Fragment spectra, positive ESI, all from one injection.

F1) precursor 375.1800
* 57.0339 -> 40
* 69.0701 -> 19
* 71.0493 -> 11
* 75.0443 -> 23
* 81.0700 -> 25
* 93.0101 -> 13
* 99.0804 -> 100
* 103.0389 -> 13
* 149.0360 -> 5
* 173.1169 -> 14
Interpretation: Small ions: 173.1169 C9H17O3+, 103.0389 C4H7O3+, 99.0804 C6H11O+, 81.0700 C6H9+, 75.0443 C3H7O2+, 71.0493 C4H7O+, 69.0701 C5H9+, 57.0339 C3H5O+. Elutes at 2.8 min.

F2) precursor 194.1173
* 58.0656 -> 19 (C3H8N+)
* 71.9522 -> 6
* 107.0489 -> 4 (C7H7O+ loss of C4H9NO)
* 111.9683 -> 3
* 135.0439 -> 70 (C8H7O2+ loss of C3H9N)
* 194.1174 -> 100 (C11H16NO2+ precursor)
Interpretation: Tentatively (4-carboxyphenyl)methyl-trimethylazanium, C[N+](C)(C)Cc1ccc(C(=O)O)cc1 or a related isomer (C11H16NO2, [M]+). Elutes at 2.7 min.
Chance of each structure for C11H16NO2 [M]+: (4-carboxyphenyl)methyl-trimethylazanium, C[N+](C)(C)Cc1ccc(C(=O)O)cc1: 0.39 | (3-carboxyphenyl)methyl-trimethylazanium, C[N+](C)(C)Cc1cccc(C(=O)O)c1: 0.06 | not listed: 0.55

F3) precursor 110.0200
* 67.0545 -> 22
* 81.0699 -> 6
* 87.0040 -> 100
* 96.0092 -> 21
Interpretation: Probably not a sample metabolite as such: magnesium adduct ion, MgC2H4N3O+. This scan alone may not settle the call. Elutes at 2.5 min.

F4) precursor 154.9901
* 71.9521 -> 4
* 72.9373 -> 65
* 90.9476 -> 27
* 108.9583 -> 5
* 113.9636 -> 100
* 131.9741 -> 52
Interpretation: Likely inorganic or metal-containing ion. Elutes at 2.4 min.

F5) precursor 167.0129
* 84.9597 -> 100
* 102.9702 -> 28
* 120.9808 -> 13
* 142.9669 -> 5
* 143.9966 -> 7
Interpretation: Likely inorganic or metal-containing ion. Elutes at 2.5 min.

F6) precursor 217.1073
* 55.0546 -> 9 (C4H7+)
* 56.9734 -> 5
* 83.0492 -> 9 (C5H7O+)
* 111.0440 -> 44 (C6H7O2+)
* 155.0703 -> 100 (C8H11O3+ loss of C2H6O2)
* 157.0260 -> 44
* 173.0805 -> 28 (C8H13O4+ loss of C2H4O)
* 217.1062 -> 58 (C10H17O5+ precursor)
Interpretation: C10H17O5+; most likely C10H16O5 as [M+H]+. No structure assigned. Elutes at 2.8 min.
Chance of each structure: Lactone G (AA-DEG), O=C1CCCCC(=O)OCCOCCO1 as [M+H]+: 0.30 | bis(2-hydroxyethyl) hexanedioate, O=C(CCCCC(=O)OCCO)OCCO as [M+H-H2O]+: 0.17 | not listed: 0.53

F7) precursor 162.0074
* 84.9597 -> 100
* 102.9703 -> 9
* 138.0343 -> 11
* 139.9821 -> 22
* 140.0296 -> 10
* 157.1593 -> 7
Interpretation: Likely inorganic or metal-containing ion. Elutes at 2.8 min.

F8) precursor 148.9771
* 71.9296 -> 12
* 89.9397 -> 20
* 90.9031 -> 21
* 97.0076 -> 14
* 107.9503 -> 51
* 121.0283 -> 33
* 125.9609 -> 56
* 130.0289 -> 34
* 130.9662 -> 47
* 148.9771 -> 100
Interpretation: Likely inorganic or metal-containing ion. Elutes at 2.4 min.

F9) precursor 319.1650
* 60.0812 -> 15 (C3H10N+)
* 85.0285 -> 100 (C4H5O2+)
* 130.0651 -> 91 (C9H8N+)
* 144.1015 -> 5 (C7H14NO2+)
* 176.0705 -> 33 (C10H10NO2+)
* 260.0913 -> 9 (C14H14NO4+ loss of C3H9N)
* 319.1648 -> 68 (C17H23N2O4+ precursor)
Interpretation: Tentatively C[N+](C)(C)CC(CC(=O)[O-])OC(=O)Cc1c[nH]c2ccccc12 (C17H22N2O4, [M+H]+). Class: Indoles and derivatives. Elutes at 2.6 min.
Chance of each structure for C17H22N2O4 [M+H]+: C[N+](C)(C)CC(CC(=O)[O-])OC(=O)Cc1c[nH]c2ccccc12: 0.62 | not listed: 0.38

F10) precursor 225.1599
* 84.0809 -> 66 (C5H10N+)
* 85.0839 -> 6
* 91.9106 -> 5
* 96.0806 -> 32 (C6H10N+)
* 104.9820 -> 5
* 130.0858 -> 6 (C6H12NO2+ loss of C6H9N)
* 162.1275 -> 22 (C11H16N+ loss of CH5NO2)
* 180.1381 -> 56 (C11H18NO+ loss of CH3NO)
* 225.1597 -> 100 (C12H21N2O2+ precursor)
Interpretation: Tentatively 2-amino-6-(2,5-dimethylpyrrol-1-yl)hexanoic acid, Cc1ccc(C)n1CCCCC(N)C(=O)O (C12H20N2O2, [M+H]+). Class: Carboxylic acids and derivatives. Elutes at 2.5 min.
Chance of each structure for C12H20N2O2 [M+H]+: 2-amino-6-(2,5-dimethylpyrrol-1-yl)hexanoic acid, Cc1ccc(C)n1CCCCC(N)C(=O)O: 0.69 | not listed: 0.31

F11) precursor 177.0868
* 56.0500 -> 39 (C3H6N+)
* 58.0657 -> 8 (C3H8N+)
* 102.0549 -> 100 (C4H8NO2+ (*CCNCC(=O)O))
* 119.0491 -> 39
* 172.9522 -> 7
Interpretation: Likely Ethylenediaminediacetic acid, O=C(O)CNCCNCC(=O)O (C6H12N2O4, [M+H]+). Elutes at 2.4 min.
Chance of each structure for C6H12N2O4 [M+H]+: Ethylenediaminediacetic acid, O=C(O)CNCCNCC(=O)O: 0.82 | not listed: 0.18

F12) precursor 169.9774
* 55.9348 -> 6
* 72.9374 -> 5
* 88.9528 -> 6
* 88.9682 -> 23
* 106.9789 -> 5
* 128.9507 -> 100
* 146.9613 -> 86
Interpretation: Likely inorganic or metal-containing ion. Elutes at 2.4 min.

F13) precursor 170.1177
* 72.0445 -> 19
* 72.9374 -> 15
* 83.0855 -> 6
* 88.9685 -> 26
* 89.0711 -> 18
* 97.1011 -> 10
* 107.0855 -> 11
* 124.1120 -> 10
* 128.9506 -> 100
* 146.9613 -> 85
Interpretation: Composition C9H16NO2+; not identified further. Much of the strong signal is not assigned to this ion. Elutes at 2.6 min.

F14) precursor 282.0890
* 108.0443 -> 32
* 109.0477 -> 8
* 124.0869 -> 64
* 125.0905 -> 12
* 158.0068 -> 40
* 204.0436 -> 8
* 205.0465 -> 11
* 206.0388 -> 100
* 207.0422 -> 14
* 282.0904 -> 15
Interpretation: Small ions: 124.0869 C6H10N3+, 108.0443 C6H6NO+. Elutes at 2.4 min.

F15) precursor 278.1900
* 80.9480 -> 29
* 91.9131 -> 7
* 120.0806 -> 100 (C8H10N+)
* 123.1167 -> 10 (C9H15+)
* 124.0867 -> 11
* 144.0655 -> 7
* 155.8273 -> 7
* 156.0119 -> 9
* 204.0440 -> 28
* 258.1687 -> 6
Interpretation: Best ion formula, uncertain: C20H24N+. Elutes at 2.7 min.

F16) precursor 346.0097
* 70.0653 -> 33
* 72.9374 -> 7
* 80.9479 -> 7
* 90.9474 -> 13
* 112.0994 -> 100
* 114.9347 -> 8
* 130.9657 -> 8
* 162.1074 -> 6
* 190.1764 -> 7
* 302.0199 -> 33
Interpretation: Neutral losses: CO2 to 302.0199. Small ions: 70.0653 C4H8N+. Elutes at 2.6 min.

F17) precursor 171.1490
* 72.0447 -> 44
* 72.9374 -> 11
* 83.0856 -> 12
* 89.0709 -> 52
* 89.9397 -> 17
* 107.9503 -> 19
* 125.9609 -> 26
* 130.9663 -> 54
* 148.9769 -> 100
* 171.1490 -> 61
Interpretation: Best ion formula, uncertain: C9H19N2O+. Much of the strong signal is not assigned to this ion. Elutes at 2.4 min.

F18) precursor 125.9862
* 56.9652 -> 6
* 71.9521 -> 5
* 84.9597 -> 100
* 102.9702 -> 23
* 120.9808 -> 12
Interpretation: Probably not a sample metabolite as such: calcium adduct ion, CaC3H4NO2+. Elutes at 3.0 min.

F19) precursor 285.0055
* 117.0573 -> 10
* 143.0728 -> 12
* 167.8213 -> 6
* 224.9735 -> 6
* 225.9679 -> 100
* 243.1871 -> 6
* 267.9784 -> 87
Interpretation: Neutral losses: NH3 to 267.9784. Tentative formulas, best first: C5H10N4O6PS+, score 0.09. Elutes at 2.7 min.

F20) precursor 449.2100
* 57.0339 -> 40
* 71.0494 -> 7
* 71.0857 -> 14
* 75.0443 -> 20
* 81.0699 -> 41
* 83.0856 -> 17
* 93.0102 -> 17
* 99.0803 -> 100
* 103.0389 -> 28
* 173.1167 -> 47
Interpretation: Small ions: 103.0389 C4H7O3+, 99.0803 C6H11O+, 83.0856 C6H11+, 81.0699 C6H9+, 75.0443 C3H7O2+, 71.0857 C5H11+, 71.0494 C4H7O+, 57.0339 C3H5O+. Elutes at 2.9 min.

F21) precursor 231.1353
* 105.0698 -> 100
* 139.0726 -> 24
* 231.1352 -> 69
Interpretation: Tentatively 2-N-[(2-methylphenyl)methyl]-1,3,5-triazine-2,4,6-triamine, Cc1ccccc1CNc1nc(N)nc(N)n1 (C11H14N6, [M+H]+). Elutes at 2.7 min.
Chance of each structure for C11H14N6 [M+H]+: 2-N-[(2-methylphenyl)methyl]-1,3,5-triazine-2,4,6-triamine, Cc1ccccc1CNc1nc(N)nc(N)n1: 0.51 | 2-N-[(4-methylphenyl)methyl]-1,3,5-triazine-2,4,6-triamine, Cc1ccc(CNc2nc(N)nc(N)n2)cc1: 0.04 | not listed: 0.45

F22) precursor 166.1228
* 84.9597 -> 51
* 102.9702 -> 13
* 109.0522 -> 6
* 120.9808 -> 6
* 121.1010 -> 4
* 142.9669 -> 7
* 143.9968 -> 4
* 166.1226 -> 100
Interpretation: Best ion formula, uncertain: C10H16NO+. Elutes at 2.6 min.

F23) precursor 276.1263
* 86.0060 -> 19 (C3H4NS+)
* 93.0698 -> 21 (C7H9+)
* 97.0106 -> 29 (C5H5S+)
* 132.0113 -> 39 (C4H6NO2S+)
* 154.1226 -> 39 (C9H16NO+)
* 195.0837 -> 19 (C11H15OS+ loss of CH7NO3)
* 212.1102 -> 50 (C11H18NOS+ loss of CH2O2 + H2O)
* 230.1209 -> 30 (C11H20NO2S+ loss of CH2O2)
* 258.1156 -> 25 (C12H20NO3S+ loss of H2O)
* 276.1260 -> 100 (C12H22NO4S+ precursor)
Interpretation: Tentatively 2-(7-carboxyheptyl)-1,3-thiazolidine-4-carboxylic acid, O=C(O)CCCCCCCC1NC(C(=O)O)CS1 (C12H21NO4S, [M+H]+). Class: Carboxylic acids and derivatives. Elutes at 2.8 min.
Chance of each structure for C12H21NO4S [M+H]+: 2-(7-carboxyheptyl)-1,3-thiazolidine-4-carboxylic acid, O=C(O)CCCCCCCC1NC(C(=O)O)CS1: 0.68 | not listed: 0.32

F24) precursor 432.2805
* 87.0441 -> 4 (C4H7O2+)
* 89.0597 -> 100 (C4H9O2+ (*CCOCCO))
* 133.0858 -> 60 (C6H13O3+ (*CCOCCOCCO))
* 177.1120 -> 16 (C8H17O4+ (*CCOCCOCCOCCO))
* 415.2528 -> 9 (C18H39O10+ loss of NH3)
Interpretation: Likely Nonaethylene glycol, OCCOCCOCCOCCOCCOCCOCCOCCOCCO (C18H38O10, [M+NH4]+). Class: Organooxygen compounds. Elutes at 2.6 min.
Chance of each structure for C18H38O10 [M+NH4]+: Nonaethylene glycol, OCCOCCOCCOCCOCCOCCOCCOCCOCCO: 0.88 | not listed: 0.12

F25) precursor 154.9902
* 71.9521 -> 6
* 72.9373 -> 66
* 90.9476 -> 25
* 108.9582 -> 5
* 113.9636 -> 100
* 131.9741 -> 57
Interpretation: Likely inorganic or metal-containing ion. Elutes at 2.9 min.

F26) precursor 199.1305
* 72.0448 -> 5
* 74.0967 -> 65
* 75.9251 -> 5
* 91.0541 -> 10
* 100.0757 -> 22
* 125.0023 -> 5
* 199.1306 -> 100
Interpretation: Best ion formula, uncertain: C14H16N+. The selected precursor is its M+1 isotope peak. Elutes at 2.7 min.

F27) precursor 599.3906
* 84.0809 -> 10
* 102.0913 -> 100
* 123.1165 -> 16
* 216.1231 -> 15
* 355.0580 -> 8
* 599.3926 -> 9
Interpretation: Small ions: 123.1165 C9H15+, 102.0913 C5H12NO+, 84.0809 C5H10N+. Tentative formulas, best first: C31H55N2O9+, score 0.31. Elutes at 2.6 min.

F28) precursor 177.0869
* 56.0499 -> 28 (C3H6N+)
* 58.0655 -> 6 (C3H8N+)
* 88.0219 -> 5
* 102.0548 -> 100 (C4H8NO2+ (*CCNCC(=O)O))
* 119.0490 -> 12
* 155.0367 -> 6
* 177.0896 -> 9
Interpretation: Likely Ethylenediaminediacetic acid, O=C(O)CNCCNCC(=O)O (C6H12N2O4, [M+H]+). Class: Carboxylic acids and derivatives. Elutes at 2.9 min.
Chance of each structure for C6H12N2O4 [M+H]+: Ethylenediaminediacetic acid, O=C(O)CNCCNCC(=O)O: 0.71 | 2-[2-aminoethyl(carboxymethyl)amino]acetic acid, NCCN(CC(=O)O)CC(=O)O: 0.11 | not listed: 0.18

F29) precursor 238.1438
* 84.9598 -> 5
* 133.9812 -> 4
* 192.1379 -> 17 (C12H18NO+ loss of CH2O2)
* 220.1332 -> 100 (C13H18NO2+ loss of H2O)
* 238.1436 -> 70 (C13H20NO3+ precursor)
Interpretation: C13H20NO3+; most likely C13H19NO3 as [M+H]+. No structure assigned. Elutes at 2.6 min.

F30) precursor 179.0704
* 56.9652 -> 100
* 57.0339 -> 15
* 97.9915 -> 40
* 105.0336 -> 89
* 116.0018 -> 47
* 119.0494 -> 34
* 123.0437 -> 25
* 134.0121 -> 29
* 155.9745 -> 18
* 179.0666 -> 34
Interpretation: Best ion formula, uncertain: C10H11O3+. This spectrum alone may not be enough to confirm it. Elutes at 2.8 min.

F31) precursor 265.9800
* 117.0572 -> 37 (C8H7N+•)
* 143.0730 -> 23 (C10H9N+•)
* 195.9756 -> 6 (C8H7BrN+ loss of C3H2O2)
* 223.9706 -> 100 (C9H7BrNO+ loss of C2H2O)
* 265.9808 -> 27 (C11H9BrNO2+ precursor)
Interpretation: C11H9BrNO2+; most likely C11H8BrNO2 as [M+H]+. No structure assigned. Elutes at 2.7 min.

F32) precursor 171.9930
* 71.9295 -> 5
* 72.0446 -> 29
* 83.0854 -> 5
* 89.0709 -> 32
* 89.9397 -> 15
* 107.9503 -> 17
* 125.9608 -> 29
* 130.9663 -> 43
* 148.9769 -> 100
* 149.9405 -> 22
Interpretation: Likely inorganic or metal-containing ion. Elutes at 3.0 min.

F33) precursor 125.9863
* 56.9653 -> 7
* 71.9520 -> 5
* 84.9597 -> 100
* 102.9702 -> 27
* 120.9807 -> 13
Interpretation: Probably not a sample metabolite as such: calcium adduct ion, CaC3H4NO2+. Elutes at 2.5 min.

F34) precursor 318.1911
* 60.0810 -> 18 (C3H10N+)
* 83.0856 -> 23 (C6H11+)
* 85.0283 -> 78 (C4H5O2+)
* 111.0804 -> 20 (C7H11O+)
* 139.0754 -> 8 (C8H11O2+)
* 157.0857 -> 35 (C8H13O3+)
* 175.0961 -> 75 (C8H15O4+)
* 198.8409 -> 5
* 259.1160 -> 19
* 318.1904 -> 100 (C15H28NO6+ precursor)
Interpretation: Tentatively the lipid CAR 8:1;O2 (C15H27NO6, [M+H]+). Elutes at 2.3 min.

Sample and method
Species: Homo sapiens
MS platform: Q Exactive
Sample metadata: extract: methanol-water (4:1); time: Visit2; material: blood plasma; method: C18 positive mode Q Exactive; clinical group: healthy baseline; sampling clock time: 8:05
Data set: ONR Primary - Human-Plasma
Tags: GNPS, metabolomics, sleep, humans
Accession: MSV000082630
